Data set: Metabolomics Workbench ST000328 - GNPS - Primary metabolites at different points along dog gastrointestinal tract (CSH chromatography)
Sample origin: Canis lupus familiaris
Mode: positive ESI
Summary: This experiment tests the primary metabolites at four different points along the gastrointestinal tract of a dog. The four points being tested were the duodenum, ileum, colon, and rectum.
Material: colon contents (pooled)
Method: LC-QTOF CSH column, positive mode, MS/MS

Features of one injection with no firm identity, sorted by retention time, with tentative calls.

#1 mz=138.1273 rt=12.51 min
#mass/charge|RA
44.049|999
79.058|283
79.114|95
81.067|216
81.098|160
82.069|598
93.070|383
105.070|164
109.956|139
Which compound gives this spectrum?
Best ion formula, uncertain: C9H16N+. Much of the strong signal is not assigned to this ion.

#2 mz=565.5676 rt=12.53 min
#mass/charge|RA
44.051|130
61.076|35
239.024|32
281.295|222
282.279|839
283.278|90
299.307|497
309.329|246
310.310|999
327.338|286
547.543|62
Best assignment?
Likely N-[2-(hexadecanoylamino)ethyl]octadecanamide, CCCCCCCCCCCCCCCCCC(=O)NCCNC(=O)CCCCCCCCCCCCCCC or a close isomer (C36H72N2O2, [M+H]+).
Structure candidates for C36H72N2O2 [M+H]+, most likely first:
  N-[2-(hexadecanoylamino)ethyl]octadecanamide, CCCCCCCCCCCCCCCCCC(=O)NCCNC(=O)CCCCCCCCCCCCCCC, p=0.72
  not listed, p=0.28
Peaks:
  281.295 C18H37N2+
  282.279 C18H36NO+
  299.307 C18H39N2O+
  310.310 C20H40NO+
  327.338 C20H43N2O+

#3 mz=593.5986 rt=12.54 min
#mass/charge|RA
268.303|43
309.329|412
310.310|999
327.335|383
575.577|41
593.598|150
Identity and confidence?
[M+H]+ of C38H76N2O2; a weak lead is CCCCCCCCCCCCCCCCCC(=O)NCCNC(=O)CCCCCCCCCCCCCCCCC or something close to it. Class: Fatty Acyls. A better scan would help confirm this.
Structure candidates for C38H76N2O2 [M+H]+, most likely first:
  CCCCCCCCCCCCCCCCCC(=O)NCCNC(=O)CCCCCCCCCCCCCCCCC, p=0.61
  not listed, p=0.39
Peaks:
  310.310 C20H40NO+
  327.335 C20H43N2O+
  593.598 C38H77N2O2+ precursor

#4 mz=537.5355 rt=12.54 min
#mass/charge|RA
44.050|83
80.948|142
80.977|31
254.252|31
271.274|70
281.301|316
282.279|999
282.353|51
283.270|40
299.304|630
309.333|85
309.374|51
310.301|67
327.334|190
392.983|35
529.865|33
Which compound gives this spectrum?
Best ion formula, uncertain: C34H69N2O2+. A better scan would help confirm this.
Structure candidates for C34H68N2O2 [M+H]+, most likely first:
  N-[2-(hexadecanoylamino)ethyl]hexadecanamide, CCCCCCCCCCCCCCCC(=O)NCCNC(=O)CCCCCCCCCCCCCCC, p=0.24
  not listed, p=0.76
Peaks:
  44.050 C2H6N+
  271.274 C16H35N2O+
  282.279 C18H36NO+
  299.304 C18H39N2O+

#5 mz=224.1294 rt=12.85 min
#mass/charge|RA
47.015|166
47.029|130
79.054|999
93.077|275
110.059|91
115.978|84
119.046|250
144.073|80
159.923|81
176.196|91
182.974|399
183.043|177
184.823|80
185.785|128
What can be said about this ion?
Best ion formula, uncertain: C12H18NO3+. A better scan would help confirm this. Much of the strong signal is not assigned to this ion.

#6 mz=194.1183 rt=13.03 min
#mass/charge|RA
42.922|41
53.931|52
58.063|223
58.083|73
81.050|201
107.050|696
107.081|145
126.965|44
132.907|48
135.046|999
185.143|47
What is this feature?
Best ion formula, uncertain: C11H16NO2+. A better scan would help confirm this. Much of the strong signal is not assigned to this ion.

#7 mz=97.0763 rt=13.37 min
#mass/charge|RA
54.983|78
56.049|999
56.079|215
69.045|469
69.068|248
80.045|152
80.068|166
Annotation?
Best ion formula, uncertain: C5H9N2+. A better scan would help confirm this.
Peaks:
  56.049 C3H6N+ (C2H3N lost)
  69.045 C3H5N2+ (C2H4 lost)

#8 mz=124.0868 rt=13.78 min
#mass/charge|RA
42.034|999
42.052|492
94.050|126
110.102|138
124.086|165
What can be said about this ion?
C6H10N3+; most likely C6H9N3 as [M+H]+. No structure assigned.
Structure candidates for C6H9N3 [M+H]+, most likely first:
  3,3'-Iminobispropanenitrile, N#CCCNCCC#N, p=0.27
  Ampyzine, CN(C)c1cnccn1, p=0.04
  benzene-1,3,5-triamine, Nc1cc(N)cc(N)c1, p=0.04
  not listed, p=0.65
Peaks:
  42.034 C2H4N+ (C4H6N2 lost)
  124.086 C6H10N3+ precursor
